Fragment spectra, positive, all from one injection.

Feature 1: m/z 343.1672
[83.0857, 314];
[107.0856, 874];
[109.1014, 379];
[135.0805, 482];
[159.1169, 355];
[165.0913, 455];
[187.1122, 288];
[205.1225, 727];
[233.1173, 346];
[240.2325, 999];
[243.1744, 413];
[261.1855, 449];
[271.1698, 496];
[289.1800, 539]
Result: Fragments with one fitting formula: 165.0913 C10H13O2+, 159.1169 C12H15+, 135.0805 C9H11O+, 109.1014 C8H13+, 107.0856 C8H11+, 83.0857 C6H11+. No confident formula. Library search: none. RT 8.6 min.

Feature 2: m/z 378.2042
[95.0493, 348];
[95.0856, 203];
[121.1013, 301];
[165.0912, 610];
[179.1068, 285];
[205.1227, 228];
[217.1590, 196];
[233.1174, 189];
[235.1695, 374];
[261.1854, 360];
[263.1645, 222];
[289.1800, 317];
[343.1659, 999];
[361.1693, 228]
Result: Best ion formula, uncertain: C18H33ClNO5+. RT 8.6 min.
Assigned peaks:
95.0493: C6H7O+
95.0856: C7H11+
121.1013: C9H13+
165.0912: C10H13O2+
179.1068: C11H15O2+
205.1227: C13H17O2+
217.1590: C15H21O+
235.1695: C15H23O2+
261.1854: C17H25O2+
263.1645: C16H23O3+

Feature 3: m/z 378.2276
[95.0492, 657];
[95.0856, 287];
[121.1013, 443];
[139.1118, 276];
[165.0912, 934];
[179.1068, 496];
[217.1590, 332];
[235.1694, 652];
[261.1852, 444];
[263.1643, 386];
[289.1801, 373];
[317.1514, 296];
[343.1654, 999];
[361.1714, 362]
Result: Ion formula C21H32NO5+; adduct and structure open. RT 8.6 min.
Assigned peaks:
95.0492: C6H7O+
95.0856: C7H11+
121.1013: C9H13+
139.1118: C9H15O+
165.0912: C10H13O2+
179.1068: C11H15O2+
217.1590: C15H21O+
235.1694: C15H23O2+
261.1852: C17H25O2+
263.1643: C16H23O3+
289.1801: C18H25O3+ (loss of C3H7NO2)

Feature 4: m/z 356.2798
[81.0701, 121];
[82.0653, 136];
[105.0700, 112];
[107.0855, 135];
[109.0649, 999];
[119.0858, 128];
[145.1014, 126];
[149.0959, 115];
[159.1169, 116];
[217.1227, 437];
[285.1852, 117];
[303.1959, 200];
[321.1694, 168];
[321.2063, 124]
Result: C20H38NO4+; most likely C20H34O4 as [M+NH4]+. No structure assigned. RT 8.6 min.
Assigned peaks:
81.0701: C6H9+
105.0700: C8H9+
107.0855: C8H11+
109.0649: C7H9O+
119.0858: C9H11+
145.1014: C11H13+
149.0959: C10H13O+
159.1169: C12H15+

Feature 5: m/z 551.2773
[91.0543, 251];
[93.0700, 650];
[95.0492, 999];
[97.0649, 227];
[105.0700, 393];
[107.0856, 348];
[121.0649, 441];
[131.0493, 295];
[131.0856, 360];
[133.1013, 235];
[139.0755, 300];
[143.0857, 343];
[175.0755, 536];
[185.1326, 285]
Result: Fragments with one fitting formula: 143.0857 C11H11+, 139.0755 C8H11O2+, 133.1013 C10H13+, 131.0856 C10H11+, 121.0649 C8H9O+, 107.0856 C8H11+, 105.0700 C8H9+, 97.0649 C6H9O+, 95.0492 C6H7O+, 93.0700 C7H9+, 91.0543 C7H7+. Possible markers: 91.0543 (benzyl or tropylium). Tentative formulas, best first: C29H44O8P+ (100% of fragment height). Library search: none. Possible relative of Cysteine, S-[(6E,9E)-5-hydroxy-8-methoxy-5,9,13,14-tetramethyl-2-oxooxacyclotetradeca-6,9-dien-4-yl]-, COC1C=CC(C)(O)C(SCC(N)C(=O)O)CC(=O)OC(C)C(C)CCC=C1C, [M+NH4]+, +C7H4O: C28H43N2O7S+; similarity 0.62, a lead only. RT 8.7 min.

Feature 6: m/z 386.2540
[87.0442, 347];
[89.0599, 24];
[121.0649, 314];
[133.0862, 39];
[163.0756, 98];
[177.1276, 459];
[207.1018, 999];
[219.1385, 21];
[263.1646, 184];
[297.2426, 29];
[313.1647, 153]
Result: [M+NH4]+ of C20H32O6, probably Cc1cc(CCC(=O)OCCOCCOCCO)cc(C(C)(C)C)c1O. Class: Benzene and substituted derivatives. RT 8.7 min.
Candidates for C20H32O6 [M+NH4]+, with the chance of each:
Cc1cc(CCC(=O)OCCOCCOCCO)cc(C(C)(C)C)c1O: 0.80
something else: 0.20
Assigned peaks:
87.0442: C4H7O2+
121.0649: C8H9O+
163.0756: C10H11O2+
177.1276: C12H17O+
207.1018: C12H15O3+
313.1647: C16H25O6+ (loss of C4H11N)

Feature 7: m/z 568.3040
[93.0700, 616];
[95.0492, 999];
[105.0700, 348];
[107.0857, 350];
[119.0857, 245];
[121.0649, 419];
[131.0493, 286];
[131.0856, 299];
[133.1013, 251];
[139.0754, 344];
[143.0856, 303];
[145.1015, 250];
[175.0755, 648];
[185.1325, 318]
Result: Tentative formulas, best first: C29H47NO8P+ (100% of fragment height). Under C29H47NO8P+: fragment formulas: 185.1325 C14H17+, 175.0755 C11H11O2+, 145.1015 C11H13+, 143.0856 C11H11+, 139.0754 C8H11O2+, 133.1013 C10H13+, 131.0856 C10H11+, 131.0493 C9H7O+, 121.0649 C8H9O+, 119.0857 C9H11+, 107.0857 C8H11+, 105.0700 C8H9+, 95.0492 C6H7O+, 93.0700 C7H9+. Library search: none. RT 8.7 min.

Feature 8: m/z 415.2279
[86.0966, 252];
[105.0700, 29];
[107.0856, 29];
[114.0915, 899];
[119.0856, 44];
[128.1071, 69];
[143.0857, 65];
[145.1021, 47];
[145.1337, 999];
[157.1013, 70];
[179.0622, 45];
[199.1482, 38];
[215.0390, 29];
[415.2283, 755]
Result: Fragments with one fitting formula: 157.1013 C12H13+, 145.1337 C7H17N2O+, 143.0857 C11H11+, 128.1071 C7H14NO+, 114.0915 C6H12NO+, 86.0966 C5H12N+. Possible markers: 86.0966 (leucine or isoleucine immonium). No confident formula. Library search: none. RT 8.7 min.

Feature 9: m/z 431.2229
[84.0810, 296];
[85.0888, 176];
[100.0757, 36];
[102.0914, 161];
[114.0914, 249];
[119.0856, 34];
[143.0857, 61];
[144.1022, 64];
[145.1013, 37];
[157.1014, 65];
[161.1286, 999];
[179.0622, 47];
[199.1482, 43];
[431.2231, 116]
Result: Fragments with one fitting formula: 161.1286 C7H17N2O2+, 157.1014 C12H13+, 144.1022 C7H14NO2+, 143.0857 C11H11+, 114.0914 C6H12NO+, 102.0914 C5H12NO+, 84.0810 C5H10N+. Possible markers: 84.0810 (lysine or pipecolate immonium). Tentative formulas, best first: C22H37Cl2N2O2+ (100% of fragment height). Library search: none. RT 8.7 min.

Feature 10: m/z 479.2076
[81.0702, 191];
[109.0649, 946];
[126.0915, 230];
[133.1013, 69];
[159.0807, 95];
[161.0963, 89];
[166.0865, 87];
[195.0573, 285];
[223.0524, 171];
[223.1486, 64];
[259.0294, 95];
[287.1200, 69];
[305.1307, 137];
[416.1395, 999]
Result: Fragments with one fitting formula: 166.0865 C9H12NO2+, 133.1013 C10H13+, 126.0915 C7H12NO+, 109.0649 C7H9O+, 81.0702 C6H9+. No confident formula. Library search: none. RT 8.7 min.

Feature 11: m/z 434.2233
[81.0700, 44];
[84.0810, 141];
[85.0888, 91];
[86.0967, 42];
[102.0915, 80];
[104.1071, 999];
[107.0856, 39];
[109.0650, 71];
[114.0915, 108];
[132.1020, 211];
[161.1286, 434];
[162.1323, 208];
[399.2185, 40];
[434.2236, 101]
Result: Fragments with one fitting formula: 161.1286 C7H17N2O2+, 132.1020 C6H14NO2+, 114.0915 C6H12NO+, 109.0650 C7H9O+, 104.1071 C5H14NO+, 102.0915 C5H12NO+, 84.0810 C5H10N+. Possible markers: 104.1071 (choline). No confident formula. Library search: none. RT 8.7 min.

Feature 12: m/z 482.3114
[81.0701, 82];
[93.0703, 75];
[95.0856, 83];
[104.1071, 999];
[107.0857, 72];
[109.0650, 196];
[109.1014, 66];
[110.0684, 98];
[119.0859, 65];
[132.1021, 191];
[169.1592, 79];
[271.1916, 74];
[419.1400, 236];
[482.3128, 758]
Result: Best ion formula, uncertain: C26H44NO7+. RT 8.8 min.
Assigned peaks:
81.0701: C6H9+
93.0703: C7H9+
95.0856: C7H11+
104.1071: C5H14NO+
107.0857: C8H11+
109.0650: C7H9O+
109.1014: C8H13+
119.0859: C9H11+
132.1021: C6H14NO2+
169.1592: C11H21O+
271.1916: C15H27O4+
482.3128: C26H44NO7+ (precursor)

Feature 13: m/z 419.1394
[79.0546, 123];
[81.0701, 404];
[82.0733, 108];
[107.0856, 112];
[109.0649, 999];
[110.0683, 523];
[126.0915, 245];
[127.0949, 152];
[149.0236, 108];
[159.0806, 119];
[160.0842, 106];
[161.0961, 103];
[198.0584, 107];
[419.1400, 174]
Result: Fragments with one fitting formula: 126.0915 C7H12NO+, 109.0649 C7H9O+, 107.0856 C8H11+, 81.0701 C6H9+, 79.0546 C6H7+. No confident formula. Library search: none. RT 8.8 min.

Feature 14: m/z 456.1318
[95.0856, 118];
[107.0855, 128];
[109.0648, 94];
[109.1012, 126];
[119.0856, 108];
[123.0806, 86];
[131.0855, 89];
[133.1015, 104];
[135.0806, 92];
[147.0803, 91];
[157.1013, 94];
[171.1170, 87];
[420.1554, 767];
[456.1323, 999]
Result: C20H29Cl2NNaO5+; most likely C20H29Cl2NO5 as [M+Na]+. No structure assigned. RT 8.8 min.
Assigned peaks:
95.0856: C7H11+
107.0855: C8H11+
109.0648: C7H9O+
109.1012: C8H13+
119.0856: C9H11+
123.0806: C8H11O+
131.0855: C10H11+
133.1015: C10H13+
135.0806: C9H11O+
147.0803: C10H11O+
157.1013: C12H13+
171.1170: C13H15+
420.1554: C20H28ClNNaO5+ (loss of HCl)
456.1323: C20H29Cl2NNaO5+ (precursor)

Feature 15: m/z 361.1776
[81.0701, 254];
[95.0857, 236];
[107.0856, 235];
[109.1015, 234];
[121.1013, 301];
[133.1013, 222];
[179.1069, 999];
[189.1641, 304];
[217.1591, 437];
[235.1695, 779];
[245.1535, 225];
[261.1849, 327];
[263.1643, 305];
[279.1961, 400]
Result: Tentative formulas, best first: C17H30O6P+ (96% of fragment height); C22H26NaO3+ (91% of fragment height). If right, neutral C17H29O6P, [M+H]+. Under C17H30O6P+: fragments: 279.1961 C17H27O3+, 263.1643 C16H23O3+, 261.1849 C17H25O2+, 245.1535 C16H21O2+, 235.1695 C15H23O2+, 217.1591 C15H21O+, 189.1641 C14H21+, 179.1069 C11H15O2+, 133.1013 C10H13+, 121.1013 C9H13+, 109.1015 C8H13+, 107.0856 C8H11+, 95.0857 C7H11+, 81.0701 C6H9+. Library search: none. RT 8.8 min.

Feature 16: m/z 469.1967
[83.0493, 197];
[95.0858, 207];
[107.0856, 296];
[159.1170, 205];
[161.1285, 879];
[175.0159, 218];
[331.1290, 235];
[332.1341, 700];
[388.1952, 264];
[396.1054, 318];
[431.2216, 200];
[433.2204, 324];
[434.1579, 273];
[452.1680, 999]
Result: Neutral losses: HCl to 433.2204. Fragments with one fitting formula: 161.1285 C7H17N2O2+, 159.1170 C12H15+, 107.0856 C8H11+, 95.0858 C7H11+, 83.0493 C5H7O+. No confident formula. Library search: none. RT 8.8 min.

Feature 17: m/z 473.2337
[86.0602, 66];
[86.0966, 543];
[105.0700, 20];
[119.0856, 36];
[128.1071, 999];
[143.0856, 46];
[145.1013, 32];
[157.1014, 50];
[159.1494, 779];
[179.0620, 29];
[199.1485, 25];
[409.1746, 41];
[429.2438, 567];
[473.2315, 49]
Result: Neutral losses: CO2 to 429.2438. Fragments with one fitting formula: 159.1494 C8H19N2O+, 128.1071 C7H14NO+, 86.0966 C5H12N+, 86.0602 C4H8NO+. Possible markers: 86.0966 (leucine or isoleucine immonium). Tentative formulas, best first: C18H37N2O12+ (94% of fragment height). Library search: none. RT 8.8 min.

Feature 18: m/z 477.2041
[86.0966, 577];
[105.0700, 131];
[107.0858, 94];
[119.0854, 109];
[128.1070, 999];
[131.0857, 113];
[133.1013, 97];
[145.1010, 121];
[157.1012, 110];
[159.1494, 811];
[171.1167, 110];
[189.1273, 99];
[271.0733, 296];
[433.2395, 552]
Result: Fragments with one fitting formula: 171.1167 C13H15+, 159.1494 C8H19N2O+, 157.1012 C12H13+, 145.1010 C11H13+, 133.1013 C10H13+, 131.0857 C10H11+, 128.1070 C7H14NO+, 119.0854 C9H11+, 107.0858 C8H11+, 105.0700 C8H9+, 86.0966 C5H12N+. Possible markers: 86.0966 (leucine or isoleucine immonium). No confident formula. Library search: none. RT 8.8 min.

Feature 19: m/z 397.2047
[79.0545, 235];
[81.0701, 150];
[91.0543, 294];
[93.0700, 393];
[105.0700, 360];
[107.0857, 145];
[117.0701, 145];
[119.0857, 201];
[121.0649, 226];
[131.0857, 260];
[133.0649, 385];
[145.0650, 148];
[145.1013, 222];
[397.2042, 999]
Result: Fragments with one fitting formula: 145.1013 C11H13+, 131.0857 C10H11+, 121.0649 C8H9O+, 119.0857 C9H11+, 117.0701 C9H9+, 107.0857 C8H11+, 105.0700 C8H9+, 93.0700 C7H9+, 91.0543 C7H7+, 81.0701 C6H9+, 79.0545 C6H7+. Possible markers: 91.0543 (benzyl or tropylium). Tentative formulas, best first: C21H33O5S+ (96% of fragment height); C24H30ClN2O+ (100% of fragment height). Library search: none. RT 8.8 min.

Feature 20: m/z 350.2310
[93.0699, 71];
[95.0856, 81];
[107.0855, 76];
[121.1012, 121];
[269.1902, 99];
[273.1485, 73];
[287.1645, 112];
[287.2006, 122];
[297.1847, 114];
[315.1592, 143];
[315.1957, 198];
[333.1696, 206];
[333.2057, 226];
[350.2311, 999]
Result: Ion formula C18H33NNaO4+; adduct and structure open. Another ion of the same compound would help confirm this. RT 8.8 min.
Assigned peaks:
93.0699: C7H9+
95.0856: C7H11+
107.0855: C8H11+
121.1012: C9H13+
350.2311: C18H33NNaO4+ (precursor)

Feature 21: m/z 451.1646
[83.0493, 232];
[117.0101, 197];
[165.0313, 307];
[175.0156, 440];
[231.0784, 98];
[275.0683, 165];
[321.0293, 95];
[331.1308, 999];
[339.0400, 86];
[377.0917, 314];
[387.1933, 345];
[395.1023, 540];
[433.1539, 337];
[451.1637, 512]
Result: Best ion formula, uncertain: C19H33O8P2+. RT 8.8 min.
Assigned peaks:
83.0493: C5H7O+
165.0313: C5H10O4P+
175.0156: C6H8O4P+
231.0784: C10H16O4P+
321.0293: C11H15O7P2+
339.0400: C11H17O8P2+
377.0917: C15H23O7P2+ (loss of C4H10O)
395.1023: C15H25O8P2+ (loss of C4H8)
433.1539: C19H31O7P2+ (loss of H2O)
451.1637: C19H33O8P2+ (precursor)

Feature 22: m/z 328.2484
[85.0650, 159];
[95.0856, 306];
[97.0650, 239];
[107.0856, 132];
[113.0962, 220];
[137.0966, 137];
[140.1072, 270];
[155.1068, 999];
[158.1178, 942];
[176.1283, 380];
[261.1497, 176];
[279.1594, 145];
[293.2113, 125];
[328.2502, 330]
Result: [M+H]+ of C18H33NO4; probably CC(C)CC1NC(=O)CCCCCCCC(C)OC(=O)CC1O or a near isomer. RT 8.9 min.
Assigned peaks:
85.0650: C5H9O+
95.0856: C7H11+
97.0650: C6H9O+
107.0856: C8H11+
113.0962: C7H13O+
137.0966: C9H13O+
140.1072: C8H14NO+
155.1068: C9H15O2+
158.1178: C8H16NO2+
176.1283: C8H18NO3+
293.2113: C18H29O3+ (loss of H2O + NH3)
328.2502: C18H34NO4+ (precursor)

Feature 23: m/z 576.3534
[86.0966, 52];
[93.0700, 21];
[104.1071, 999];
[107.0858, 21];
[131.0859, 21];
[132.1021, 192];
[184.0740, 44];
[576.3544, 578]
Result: Fragments with one fitting formula: 132.1021 C6H14NO2+, 104.1071 C5H14NO+, 86.0966 C5H12N+. Possible markers: 104.1071 (choline). Tentative formulas, best first: C32H50NO8+ (92% of fragment height). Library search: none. RT 8.9 min.

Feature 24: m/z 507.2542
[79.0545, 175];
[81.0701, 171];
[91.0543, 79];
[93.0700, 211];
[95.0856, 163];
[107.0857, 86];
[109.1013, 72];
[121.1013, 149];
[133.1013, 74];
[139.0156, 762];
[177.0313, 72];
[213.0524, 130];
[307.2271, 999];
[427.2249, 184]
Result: Fragments with one fitting formula: 133.1013 C10H13+, 121.1013 C9H13+, 109.1013 C8H13+, 107.0857 C8H11+, 95.0856 C7H11+, 93.0700 C7H9+, 91.0543 C7H7+, 81.0701 C6H9+, 79.0545 C6H7+. No confident formula. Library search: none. RT 8.9 min.

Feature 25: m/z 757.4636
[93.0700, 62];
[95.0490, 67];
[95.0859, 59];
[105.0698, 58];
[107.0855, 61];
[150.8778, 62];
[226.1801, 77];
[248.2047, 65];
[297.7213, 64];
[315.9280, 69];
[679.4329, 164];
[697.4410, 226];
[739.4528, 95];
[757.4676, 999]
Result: C42H65N2O10+; most likely C42H64N2O10 as [M+H]+. No structure assigned. A better scan would help confirm this. RT 8.9 min.
Assigned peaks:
93.0700: C7H9+
95.0490: C6H7O+
95.0859: C7H11+
105.0698: C8H9+
107.0855: C8H11+
226.1801: C13H24NO2+
679.4329: C40H59N2O7+ (loss of C2H6O3)
697.4410: C40H61N2O8+ (loss of C2H4O2)
739.4528: C42H63N2O9+ (loss of H2O)
757.4676: C42H65N2O10+ (precursor)

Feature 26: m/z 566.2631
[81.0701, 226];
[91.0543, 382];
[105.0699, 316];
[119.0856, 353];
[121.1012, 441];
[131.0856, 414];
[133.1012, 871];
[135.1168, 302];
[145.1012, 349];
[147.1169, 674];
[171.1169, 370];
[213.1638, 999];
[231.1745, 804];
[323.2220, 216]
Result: Tentatively the lipid SQMG 16:4 (C25H40O11S, [M+NH4]+). RT 8.9 min.
Assigned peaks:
81.0701: C6H9+
91.0543: C7H7+
105.0699: C8H9+
119.0856: C9H11+
121.1012: C9H13+
131.0856: C10H11+
133.1012: C10H13+
135.1168: C10H15+
145.1012: C11H13+
147.1169: C11H15+
171.1169: C13H15+
213.1638: C16H21+
231.1745: C16H23O+
323.2220: C19H31O4+

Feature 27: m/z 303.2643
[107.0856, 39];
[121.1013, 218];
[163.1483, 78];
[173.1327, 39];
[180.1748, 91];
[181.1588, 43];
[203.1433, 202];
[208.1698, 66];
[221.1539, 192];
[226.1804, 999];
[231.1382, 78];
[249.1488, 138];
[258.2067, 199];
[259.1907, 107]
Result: Best ion formula, uncertain: C16H35N2O3+. RT 9.0 min.
Assigned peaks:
121.1013: C9H13+
163.1483: C12H19+
208.1698: C13H22NO+ (loss of C3H13NO2)
226.1804: C13H24NO2+ (loss of C3H11NO)
258.2067: C14H28NO3+ (loss of C2H7N)

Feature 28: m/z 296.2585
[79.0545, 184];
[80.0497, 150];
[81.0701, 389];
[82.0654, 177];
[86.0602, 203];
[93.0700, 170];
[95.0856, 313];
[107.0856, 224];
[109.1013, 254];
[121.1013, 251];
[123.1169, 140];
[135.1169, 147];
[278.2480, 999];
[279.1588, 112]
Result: Tentatively the lipid SPB 18:3;O2 (C18H33NO2, [M+H]+). RT 9.0 min.
Assigned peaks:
79.0545: C6H7+
80.0497: C5H6N+
81.0701: C6H9+
82.0654: C5H8N+
86.0602: C4H8NO+
93.0700: C7H9+
95.0856: C7H11+
107.0856: C8H11+
109.1013: C8H13+
121.1013: C9H13+
123.1169: C9H15+
135.1169: C10H15+
278.2480: C18H32NO+ (loss of H2O)

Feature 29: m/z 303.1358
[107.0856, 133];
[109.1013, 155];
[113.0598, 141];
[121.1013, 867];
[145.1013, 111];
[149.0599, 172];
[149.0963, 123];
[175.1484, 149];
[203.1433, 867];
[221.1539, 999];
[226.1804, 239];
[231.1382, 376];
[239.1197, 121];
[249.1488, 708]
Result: Neutral losses: CH2O2 + H2O to 239.1197. Fragments with one fitting formula: 149.0963 C10H13O+, 145.1013 C11H13+, 121.1013 C9H13+, 113.0598 C6H9O2+, 109.1013 C8H13+, 107.0856 C8H11+. Tentative formulas, best first: C14H24O5P+ (71% of fragment height). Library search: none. RT 9.0 min.

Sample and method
Source given for the study: Ocean Environmental Samples
Acquired on: Q Exactive
Method: Q Exactive
Dataset: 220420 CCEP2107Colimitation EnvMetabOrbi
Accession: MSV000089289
